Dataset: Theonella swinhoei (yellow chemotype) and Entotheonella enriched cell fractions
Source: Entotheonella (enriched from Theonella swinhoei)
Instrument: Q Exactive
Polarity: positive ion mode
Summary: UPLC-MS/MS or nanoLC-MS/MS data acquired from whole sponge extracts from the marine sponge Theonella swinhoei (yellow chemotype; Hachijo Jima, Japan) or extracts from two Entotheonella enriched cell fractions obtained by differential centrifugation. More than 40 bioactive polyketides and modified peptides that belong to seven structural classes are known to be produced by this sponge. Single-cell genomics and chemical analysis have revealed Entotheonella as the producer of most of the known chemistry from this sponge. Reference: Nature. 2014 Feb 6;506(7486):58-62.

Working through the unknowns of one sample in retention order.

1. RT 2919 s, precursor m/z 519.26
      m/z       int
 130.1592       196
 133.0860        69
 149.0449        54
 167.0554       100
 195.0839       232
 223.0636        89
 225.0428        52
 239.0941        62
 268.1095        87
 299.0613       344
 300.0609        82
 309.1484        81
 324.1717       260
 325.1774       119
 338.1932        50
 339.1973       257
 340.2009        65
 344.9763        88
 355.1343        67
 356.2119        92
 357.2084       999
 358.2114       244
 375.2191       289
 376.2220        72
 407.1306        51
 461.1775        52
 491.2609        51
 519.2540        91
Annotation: Small ions: 130.1592 C8H20N+.

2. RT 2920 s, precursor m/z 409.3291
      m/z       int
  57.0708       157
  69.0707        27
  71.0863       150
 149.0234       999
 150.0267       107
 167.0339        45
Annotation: Small ions: 71.0863 C5H11+.

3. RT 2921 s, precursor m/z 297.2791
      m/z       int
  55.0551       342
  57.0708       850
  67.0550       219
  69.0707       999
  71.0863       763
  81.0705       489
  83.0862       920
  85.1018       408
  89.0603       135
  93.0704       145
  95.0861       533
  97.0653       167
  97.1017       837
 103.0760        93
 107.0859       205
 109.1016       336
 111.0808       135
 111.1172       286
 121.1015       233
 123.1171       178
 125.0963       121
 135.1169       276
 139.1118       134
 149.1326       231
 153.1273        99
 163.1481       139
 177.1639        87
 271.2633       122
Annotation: Small ions: 125.0963 C8H13O+, 123.1171 C9H15+, 111.1172 C8H15+, 111.0808 C7H11O+, 109.1016 C8H13+, 103.0760 C5H11O2+, 97.1017 C7H13+, 97.0653 C6H9O+, 95.0861 C7H11+, 93.0704 C7H9+, 89.0603 C4H9O2+, 85.1018 C6H13+, 83.0862 C6H11+, 81.0705 C6H9+, 71.0863 C5H11+, 69.0707 C5H9+, 67.0550 C5H7+.

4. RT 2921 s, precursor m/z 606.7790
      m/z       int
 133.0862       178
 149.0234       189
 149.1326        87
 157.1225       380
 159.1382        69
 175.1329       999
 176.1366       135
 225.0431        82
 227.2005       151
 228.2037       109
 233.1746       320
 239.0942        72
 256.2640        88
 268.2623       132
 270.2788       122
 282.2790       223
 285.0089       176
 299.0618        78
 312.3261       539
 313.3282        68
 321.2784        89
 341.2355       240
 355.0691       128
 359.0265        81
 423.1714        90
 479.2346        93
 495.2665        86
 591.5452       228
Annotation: Small ions: 149.1326 C11H17+.

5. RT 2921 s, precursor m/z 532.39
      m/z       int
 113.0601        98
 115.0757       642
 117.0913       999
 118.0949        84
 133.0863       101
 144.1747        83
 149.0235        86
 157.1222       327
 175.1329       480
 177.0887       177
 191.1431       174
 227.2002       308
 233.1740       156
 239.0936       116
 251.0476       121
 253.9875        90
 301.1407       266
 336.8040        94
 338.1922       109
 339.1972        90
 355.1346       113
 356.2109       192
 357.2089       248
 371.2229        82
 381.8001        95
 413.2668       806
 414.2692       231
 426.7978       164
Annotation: Small ions: 144.1747 C9H22N+, 117.0913 C6H13O2+, 115.0757 C6H11O2+, 113.0601 C6H9O2+.

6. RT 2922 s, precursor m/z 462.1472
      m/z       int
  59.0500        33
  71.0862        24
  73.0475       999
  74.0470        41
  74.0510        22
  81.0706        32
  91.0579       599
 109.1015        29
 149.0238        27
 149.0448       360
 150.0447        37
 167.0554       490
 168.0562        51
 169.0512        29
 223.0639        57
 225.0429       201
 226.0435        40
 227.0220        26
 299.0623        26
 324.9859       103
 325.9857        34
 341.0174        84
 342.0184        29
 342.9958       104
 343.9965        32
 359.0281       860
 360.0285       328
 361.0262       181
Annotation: Reads as siloxane background ion. Estimated probability 0.95.

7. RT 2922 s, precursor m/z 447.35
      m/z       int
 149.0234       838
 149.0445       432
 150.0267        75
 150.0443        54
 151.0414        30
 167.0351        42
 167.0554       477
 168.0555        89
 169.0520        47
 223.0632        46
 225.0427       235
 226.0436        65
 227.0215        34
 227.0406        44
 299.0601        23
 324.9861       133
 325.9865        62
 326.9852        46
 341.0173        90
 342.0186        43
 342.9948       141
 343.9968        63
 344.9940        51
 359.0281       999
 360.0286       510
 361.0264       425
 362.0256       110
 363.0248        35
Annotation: Reads as siloxane background ion. Estimated probability 0.95.

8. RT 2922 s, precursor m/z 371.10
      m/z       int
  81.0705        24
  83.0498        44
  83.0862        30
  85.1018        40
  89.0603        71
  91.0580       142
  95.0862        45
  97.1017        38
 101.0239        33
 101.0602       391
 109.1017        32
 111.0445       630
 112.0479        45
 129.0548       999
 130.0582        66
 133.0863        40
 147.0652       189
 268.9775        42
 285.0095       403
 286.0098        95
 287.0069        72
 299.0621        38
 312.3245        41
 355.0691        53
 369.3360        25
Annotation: Small ions: 129.0548 C6H9O3+, 111.0445 C6H7O2+, 101.0602 C5H9O2+, 89.0603 C4H9O2+.
